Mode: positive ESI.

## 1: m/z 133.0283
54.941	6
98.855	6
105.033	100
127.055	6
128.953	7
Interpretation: Likely formula C8H4O2 ([M+H]+, ion C8H5O2+). (p = 0.72).
Peaks:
- 105.033 C7H5O+

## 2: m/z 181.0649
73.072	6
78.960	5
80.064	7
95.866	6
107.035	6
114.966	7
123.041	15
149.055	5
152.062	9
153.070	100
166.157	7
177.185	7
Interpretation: Likely formula C13H8O ([M+H]+, ion C13H9O+). (p = 0.76).
Structure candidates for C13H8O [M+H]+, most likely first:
- Fluorenone, O=C1c2ccccc2-c2ccccc21 (36%)
- O=c1ccc2cccc3c2c(c1)C=C3 (10%)
- tricyclo[6.4.1.04,13]trideca-1(13),2,4,6,8,10-hexaen-12-one, O=c1cccc2cccc3c2c1C=C3 (5%)
- none of these (49%)
Peaks:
- 153.070 C12H9+

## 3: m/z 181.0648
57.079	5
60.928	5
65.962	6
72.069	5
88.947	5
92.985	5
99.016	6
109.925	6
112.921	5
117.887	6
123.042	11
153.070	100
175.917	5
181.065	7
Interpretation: Best ion formula, uncertain: C13H9O+. (p = 0.59).
Structure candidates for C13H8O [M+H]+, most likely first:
- Fluorenone, O=C1c2ccccc2-c2ccccc21 (36%)
- none of these (64%)
Peaks:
- 181.065 precursor
- 153.070 C12H9+

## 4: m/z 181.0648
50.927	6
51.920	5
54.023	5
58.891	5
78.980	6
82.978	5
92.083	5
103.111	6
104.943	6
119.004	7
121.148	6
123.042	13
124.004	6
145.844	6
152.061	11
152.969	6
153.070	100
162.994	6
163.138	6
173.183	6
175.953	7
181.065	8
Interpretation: Losses from the precursor: CO to 153.070.

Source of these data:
Acquired on: LTQ Orbitrap
Extract: 75% methanol with 0.1% formic acid
Material: polyphenol standard compound
Run type: standard
Project: MSn study of polyphenol standards
Accession: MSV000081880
